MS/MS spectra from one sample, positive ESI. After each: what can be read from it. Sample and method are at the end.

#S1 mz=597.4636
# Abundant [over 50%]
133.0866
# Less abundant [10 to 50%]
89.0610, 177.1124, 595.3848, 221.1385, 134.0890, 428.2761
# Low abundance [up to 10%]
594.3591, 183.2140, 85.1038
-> Ion C31H65O10+, likely [M+H]+ of C31H64O10; structure open. This scan alone may not settle the call. Retention time: 7.4 min.
Candidates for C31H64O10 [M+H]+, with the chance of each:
  CCCCCCCCCCCCCOCCOCCOCCOCCOCCOCCOCCOCCOCCO 0.19
  CC(C)CCCCCCCCCCOCCOCCOCCOCCOCCOCCOCCOCCOCCO 0.03
  none of these 0.78
Peak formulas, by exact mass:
  221.1385 = C10H21O5+
  177.1124 = C8H17O4+
  133.0866 = C6H13O3+
  89.0610 = C4H9O2+

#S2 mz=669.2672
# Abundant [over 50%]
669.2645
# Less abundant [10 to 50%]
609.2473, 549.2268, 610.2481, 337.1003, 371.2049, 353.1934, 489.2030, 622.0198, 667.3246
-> Losses from the precursor: C2H4O2 to 609.2473, C6H12O6 to 489.2030. Retention time: 5.5 min.

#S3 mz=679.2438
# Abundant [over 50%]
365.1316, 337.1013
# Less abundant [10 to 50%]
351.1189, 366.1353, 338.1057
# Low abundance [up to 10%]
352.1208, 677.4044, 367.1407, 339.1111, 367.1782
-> Ion formula probably C38H40NaO10+. This ion alone may not settle the call. Retention time: 6.4 min.

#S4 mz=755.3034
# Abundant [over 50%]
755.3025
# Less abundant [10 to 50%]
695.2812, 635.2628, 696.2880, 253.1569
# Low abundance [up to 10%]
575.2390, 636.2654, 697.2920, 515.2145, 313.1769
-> Losses from the precursor: C2H4O2 to 695.2812, C6H12O6 to 575.2390. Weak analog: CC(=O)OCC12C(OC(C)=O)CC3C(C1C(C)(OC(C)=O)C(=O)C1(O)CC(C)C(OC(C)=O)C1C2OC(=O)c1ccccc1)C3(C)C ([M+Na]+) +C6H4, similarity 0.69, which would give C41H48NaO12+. Retention time: 5.5 min.

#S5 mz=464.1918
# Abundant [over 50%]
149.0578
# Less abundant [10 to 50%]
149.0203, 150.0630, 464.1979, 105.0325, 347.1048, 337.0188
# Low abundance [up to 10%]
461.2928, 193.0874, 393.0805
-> Ion formula C23H30NO9+; adduct and structure open. This scan alone may not settle the call. Some main peaks are unassigned, so the spectrum may be mixed. Retention time: 5.2 min.

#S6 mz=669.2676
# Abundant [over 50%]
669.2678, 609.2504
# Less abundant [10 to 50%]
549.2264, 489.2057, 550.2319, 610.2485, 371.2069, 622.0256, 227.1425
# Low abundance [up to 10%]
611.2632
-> Ion formula probably C30H46NaO15+. This scan alone may not settle the call. Retention time: 5.5 min.
Peak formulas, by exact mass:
  669.2678 = precursor
  611.2632 = C28H44NaO13+
  609.2504 = C28H42NaO13+
  549.2264 = C26H38NaO11+
  489.2057 = C24H34NaO9+

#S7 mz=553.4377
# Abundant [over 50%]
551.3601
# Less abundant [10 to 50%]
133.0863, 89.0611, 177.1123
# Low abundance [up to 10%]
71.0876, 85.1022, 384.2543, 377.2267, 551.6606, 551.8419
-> Ion formula probably C29H61O9+. Retention time: 7.3 min.

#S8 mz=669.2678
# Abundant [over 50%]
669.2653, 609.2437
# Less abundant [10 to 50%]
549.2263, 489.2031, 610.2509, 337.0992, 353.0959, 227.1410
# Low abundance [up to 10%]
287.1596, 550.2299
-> Losses from the precursor: C2H4O2 to 609.2437, C6H12O6 to 489.2031. Retention time: 5.4 min.

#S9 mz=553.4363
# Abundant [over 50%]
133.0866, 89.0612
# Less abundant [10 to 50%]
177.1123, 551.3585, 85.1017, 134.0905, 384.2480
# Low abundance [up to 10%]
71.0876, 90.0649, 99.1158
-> Ion C29H61O9+, likely [M+H]+ of C29H60O9; structure open. Class: Organooxygen compounds. This scan alone may not settle the call. Retention time: 7.4 min.
Candidates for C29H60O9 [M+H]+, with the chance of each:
  CCCCCCCCCCCCCOCCOCCOCCOCCOCCOCCOCCOCCO 0.19
  none of these 0.81
Peak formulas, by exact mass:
  177.1123 = C8H17O4+
  133.0866 = C6H13O3+
  99.1158 = C7H15+
  89.0612 = C4H9O2+
  85.1017 = C6H13+

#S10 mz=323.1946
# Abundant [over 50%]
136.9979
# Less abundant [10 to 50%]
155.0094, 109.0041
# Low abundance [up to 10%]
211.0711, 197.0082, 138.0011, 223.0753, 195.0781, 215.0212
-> Ion formula probably C15H32O5P+. This scan alone may not settle the call. Some main peaks are unassigned, so the spectrum may be mixed. Retention time: 6.5 min.

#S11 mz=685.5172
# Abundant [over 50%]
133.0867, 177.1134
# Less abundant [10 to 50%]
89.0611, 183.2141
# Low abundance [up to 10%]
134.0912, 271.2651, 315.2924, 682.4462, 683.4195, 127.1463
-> Ion C35H73O12+, likely [M+H]+ of C35H72O12; structure open. Class: Organooxygen compounds. Retention time: 7.4 min.
Candidates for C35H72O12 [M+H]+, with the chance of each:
  CCCCCCCCCCCCCOCCOCCOCCOCCOCCOCCOCCOCCOCCOCCOCCO 0.42
  CC(C)CCCCCCCCCCOCCOCCOCCOCCOCCOCCOCCOCCOCCOCCOCCO 0.05
  none of these 0.53
Peak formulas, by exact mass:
  315.2924 = C19H39O3+
  271.2651 = C17H35O2+
  177.1134 = C8H17O4+
  133.0867 = C6H13O3+
  89.0611 = C4H9O2+

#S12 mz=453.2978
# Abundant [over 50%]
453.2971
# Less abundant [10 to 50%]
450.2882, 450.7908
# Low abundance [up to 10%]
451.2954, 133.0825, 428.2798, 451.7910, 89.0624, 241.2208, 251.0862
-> Ion formula probably C27H42NaO4+. This ion alone may not settle the call. Retention time: 7.2 min.

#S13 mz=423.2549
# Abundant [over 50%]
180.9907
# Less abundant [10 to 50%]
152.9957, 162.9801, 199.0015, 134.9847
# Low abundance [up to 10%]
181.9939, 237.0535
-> Tentatively dibutyl 2-dibutoxyphosphorylbutanedioate, CCCCOC(=O)CC(C(=O)OCCCC)P(=O)(OCCCC)OCCCC (C20H39O7P, [M+H]+). This scan alone may not settle the call. Retention time: 7.5 min.
Candidates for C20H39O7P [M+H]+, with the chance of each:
  dibutyl 2-dibutoxyphosphorylbutanedioate, CCCCOC(=O)CC(C(=O)OCCCC)P(=O)(OCCCC)OCCCC 0.55
  none of these 0.45
Peak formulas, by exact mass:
  237.0535 = C8H14O6P+
  180.9907 = C4H6O6P+
  162.9801 = C4H4O5P+
  152.9957 = C3H6O5P+
  134.9847 = C3H4O4P+

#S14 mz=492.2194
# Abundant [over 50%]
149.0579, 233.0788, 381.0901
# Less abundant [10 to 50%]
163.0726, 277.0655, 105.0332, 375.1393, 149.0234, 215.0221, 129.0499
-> Ion formula probably C25H34NO9+. This ion alone may not settle the call. Some main peaks are unassigned, so the spectrum may be mixed. Retention time: 5.7 min.

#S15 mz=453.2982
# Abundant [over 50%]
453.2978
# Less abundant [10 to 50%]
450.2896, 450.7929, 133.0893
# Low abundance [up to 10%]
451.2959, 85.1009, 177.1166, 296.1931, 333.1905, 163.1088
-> Ion formula probably C27H42NaO4+. This ion alone may not settle the call. Retention time: 7.2 min.

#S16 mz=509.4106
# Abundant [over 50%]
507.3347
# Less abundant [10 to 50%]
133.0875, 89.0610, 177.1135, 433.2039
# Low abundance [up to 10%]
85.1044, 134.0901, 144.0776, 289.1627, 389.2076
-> Ion formula probably C27H57O8+. This scan alone may not settle the call. Retention time: 7.3 min.

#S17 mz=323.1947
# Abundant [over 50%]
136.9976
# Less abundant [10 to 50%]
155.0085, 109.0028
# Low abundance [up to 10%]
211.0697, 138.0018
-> Tentative formulas, best first: C17H27N2O4+ (score 0.15, explains 87%). Retention time: 6.4 min.

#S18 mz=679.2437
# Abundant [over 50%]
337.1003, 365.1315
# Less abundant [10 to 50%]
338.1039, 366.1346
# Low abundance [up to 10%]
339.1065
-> Ion formula probably C38H40NaO10+. This ion alone may not settle the call. Retention time: 6.6 min.

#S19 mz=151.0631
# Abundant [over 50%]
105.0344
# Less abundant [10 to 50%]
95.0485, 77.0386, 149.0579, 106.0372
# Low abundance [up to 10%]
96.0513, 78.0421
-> Ion formula C6H7N4O+; adduct and structure open. This scan alone may not settle the call. Some main peaks are unassigned, so the spectrum may be mixed. Retention time: 6.1 min.

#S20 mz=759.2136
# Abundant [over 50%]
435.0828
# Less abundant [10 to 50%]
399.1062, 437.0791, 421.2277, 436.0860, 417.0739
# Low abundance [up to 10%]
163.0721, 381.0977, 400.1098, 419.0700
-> Tentative formulas, best first: C34H40NaO18+ (score 0.11, explains 95%). Retention time: 6.8 min.

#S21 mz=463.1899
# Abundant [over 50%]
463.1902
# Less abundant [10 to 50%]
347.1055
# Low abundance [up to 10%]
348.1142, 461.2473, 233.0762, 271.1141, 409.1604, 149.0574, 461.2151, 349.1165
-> Ion formula probably C22H32NaO9+. This scan alone may not settle the call. Retention time: 5.3 min.

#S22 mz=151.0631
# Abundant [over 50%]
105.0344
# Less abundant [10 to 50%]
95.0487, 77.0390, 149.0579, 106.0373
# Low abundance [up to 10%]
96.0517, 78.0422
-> Ion formula probably C6H7N4O+. This scan alone may not settle the call. Some main peaks are unassigned, so the spectrum may be mixed. Retention time: 6.0 min.

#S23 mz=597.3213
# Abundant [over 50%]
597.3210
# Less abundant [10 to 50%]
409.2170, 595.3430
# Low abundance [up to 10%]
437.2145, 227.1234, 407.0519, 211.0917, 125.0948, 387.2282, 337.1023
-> Ion formula probably C29H50NaO11+. Retention time: 5.7 min.
Peak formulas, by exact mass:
  597.3210 = precursor
  437.2145 = C21H34NaO8+
  409.2170 = C20H34NaO7+
  227.1234 = C10H20NaO4+

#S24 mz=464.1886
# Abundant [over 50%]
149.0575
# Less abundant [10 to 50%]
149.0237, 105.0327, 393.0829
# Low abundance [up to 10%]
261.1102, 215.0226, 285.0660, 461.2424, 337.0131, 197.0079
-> Ion C23H30NO9+, likely [M+NH4]+ of C23H26O9; structure open. Some main peaks are unassigned, so the spectrum may be mixed. Retention time: 5.2 min.

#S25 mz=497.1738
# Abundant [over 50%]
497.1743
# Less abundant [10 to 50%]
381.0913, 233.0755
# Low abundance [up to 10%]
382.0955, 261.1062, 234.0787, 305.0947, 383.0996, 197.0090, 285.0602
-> Ion formula probably C25H30NaO9+. This scan alone may not settle the call. Retention time: 5.7 min.

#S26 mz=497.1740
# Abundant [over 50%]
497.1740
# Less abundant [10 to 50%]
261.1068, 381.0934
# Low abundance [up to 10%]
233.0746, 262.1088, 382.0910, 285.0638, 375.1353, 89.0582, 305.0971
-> Ion formula C25H30NaO9+; adduct and structure open. This scan alone may not settle the call. Retention time: 5.6 min.

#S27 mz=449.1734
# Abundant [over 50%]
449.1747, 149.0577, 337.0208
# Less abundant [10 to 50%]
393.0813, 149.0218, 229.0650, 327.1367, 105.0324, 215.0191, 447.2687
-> Ion formula probably C21H30NaO9+. This scan alone may not settle the call. Retention time: 5.2 min.

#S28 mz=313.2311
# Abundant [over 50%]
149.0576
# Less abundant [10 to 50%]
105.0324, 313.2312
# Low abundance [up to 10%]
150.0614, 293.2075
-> Ion formula probably C18H31O4+. The selected precursor is its M+2 isotope peak. Retention time: 6.3 min.

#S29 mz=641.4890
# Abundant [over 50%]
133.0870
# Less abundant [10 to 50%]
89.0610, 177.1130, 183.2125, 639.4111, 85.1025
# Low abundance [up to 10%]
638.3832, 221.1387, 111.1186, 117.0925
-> Ion C33H69O11+, likely [M+H]+ of C33H68O11; structure open. Class: Organooxygen compounds. This scan alone may not settle the call. Retention time: 7.4 min.
Candidates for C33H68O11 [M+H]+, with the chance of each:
  C13-Alcohol-10-ethoxylate, CCCCCCCCCCCCCOCCOCCOCCOCCOCCOCCOCCOCCOCCOCCO 0.27
  none of these 0.73
Peak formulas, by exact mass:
  221.1387 = C10H21O5+
  183.2125 = C13H27+
  177.1130 = C8H17O4+
  133.0870 = C6H13O3+
  117.0925 = C6H13O2+
  111.1186 = C8H15+
  89.0610 = C4H9O2+
  85.1025 = C6H13+

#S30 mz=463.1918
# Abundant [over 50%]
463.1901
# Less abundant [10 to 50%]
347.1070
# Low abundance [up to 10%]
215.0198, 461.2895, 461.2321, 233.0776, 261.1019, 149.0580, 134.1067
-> Ion C22H32NaO9+, likely [M+Na]+ of C22H32O9; structure open. This scan alone may not settle the call. Retention time: 5.3 min.
Peak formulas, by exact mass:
  463.1901 = precursor
  347.1070 = C16H20NaO7+
  233.0776 = C11H14NaO4+
  215.0198 = C8H7O7+
  149.0580 = C7H10NaO2+

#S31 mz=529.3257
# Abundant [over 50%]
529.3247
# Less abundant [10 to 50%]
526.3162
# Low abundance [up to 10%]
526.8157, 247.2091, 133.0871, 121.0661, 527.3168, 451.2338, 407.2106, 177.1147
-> Ion formula probably C26H51NaO7P+. This ion alone may not settle the call. Retention time: 7.0 min.

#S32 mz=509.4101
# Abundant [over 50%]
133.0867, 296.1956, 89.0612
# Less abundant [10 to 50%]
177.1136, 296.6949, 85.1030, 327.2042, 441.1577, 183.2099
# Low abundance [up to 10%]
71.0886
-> Ion C27H57O8+, likely [M+H]+ of C27H56O8; structure open. This scan alone may not settle the call. Retention time: 7.4 min.
Candidates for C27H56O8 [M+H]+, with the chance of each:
  CCCCCCCCCCCCCOCCOCCOCCOCCOCCOCCOCCO 0.09
  CC(C)CCCCCCCCCCOCCOCCOCCOCCOCCOCCOCCO 0.07
  none of these 0.84
Peak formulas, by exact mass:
  327.2042 = C14H31O8+
  183.2099 = C13H27+
  85.1030 = C6H13+

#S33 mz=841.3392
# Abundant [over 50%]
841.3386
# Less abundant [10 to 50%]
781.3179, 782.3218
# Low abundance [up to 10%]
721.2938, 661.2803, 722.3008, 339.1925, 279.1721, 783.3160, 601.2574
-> Losses from the precursor: C2H4O2 to 781.3179, C6H12O6 to 661.2803. Retention time: 5.7 min.

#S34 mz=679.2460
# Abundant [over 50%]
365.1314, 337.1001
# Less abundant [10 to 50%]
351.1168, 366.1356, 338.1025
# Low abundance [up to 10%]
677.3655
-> Ion formula probably C38H40NaO10+. This ion alone may not settle the call. Retention time: 6.4 min.

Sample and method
Sample origin: Homo sapiens
Instrument: maXis
Preparation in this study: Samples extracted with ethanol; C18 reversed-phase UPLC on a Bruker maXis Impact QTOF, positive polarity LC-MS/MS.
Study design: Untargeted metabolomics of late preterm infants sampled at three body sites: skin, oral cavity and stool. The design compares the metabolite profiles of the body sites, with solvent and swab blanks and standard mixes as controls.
This injection: material: skin swab; clinical group: healthy late preterm infant; method: C18 RP-UPLC maXis Impact positive mode
